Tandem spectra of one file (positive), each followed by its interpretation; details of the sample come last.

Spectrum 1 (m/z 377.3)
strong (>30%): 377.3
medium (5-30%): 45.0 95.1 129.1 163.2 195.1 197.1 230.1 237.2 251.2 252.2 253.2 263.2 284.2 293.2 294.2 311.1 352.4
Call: Tentative composition C28H41+. This scan alone may not settle the call. tR 17.9 min.

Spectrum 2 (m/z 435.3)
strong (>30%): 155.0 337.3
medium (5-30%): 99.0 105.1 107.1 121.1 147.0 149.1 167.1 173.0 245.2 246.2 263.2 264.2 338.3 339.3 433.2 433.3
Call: Probably LPA 18:2, C21H39O7P, as [M+H]+. Estimated probability 0.74. tR 16.8 min.

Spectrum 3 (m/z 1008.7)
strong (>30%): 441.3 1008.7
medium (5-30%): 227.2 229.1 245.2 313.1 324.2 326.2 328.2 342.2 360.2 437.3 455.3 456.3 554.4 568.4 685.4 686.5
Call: Likely formula C51H89N7O13 ([M+H]+, ion C51H90N7O13+). Estimated probability 0.80. tR 17.6 min.
Possible structures for C51H89N7O13 [M+H]+ (probability): Surfactin A, CC(C)CCCCCCCC1CC(=O)NC(CCC(=O)O)C(=O)NC(CC(C)C)C(=O)NC(CC(C)C)C(=O)NC(C(C)C)C(=O)NC(CC(=O)O)C(=O)NC(CC(C)C)C(=O)NC(CC(C)C)C(=O)O1, p=30%; CCC(C)CCCCCCC1CC(=O)NC(CCC(=O)O)C(=O)NC(CC(C)C)C(=O)NC(CC(C)C)C(=O)NC(C(C)C)C(=O)NC(CC(=O)O)C(=O)NC(CC(C)C)C(=O)NC(CC(C)C)C(=O)O1, p=23%; not listed, p=47%

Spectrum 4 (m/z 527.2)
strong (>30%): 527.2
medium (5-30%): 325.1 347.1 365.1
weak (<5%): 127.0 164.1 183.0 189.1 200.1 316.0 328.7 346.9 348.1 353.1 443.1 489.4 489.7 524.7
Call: Tentative composition C18H32NaO16+. This scan alone may not settle the call. tR 1.1 min.

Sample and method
Source given for the study: Microbial and fungal isolates from lichen
MS platform: maXis
Material: agar culture extract
Study: Lichen isolates
Accession: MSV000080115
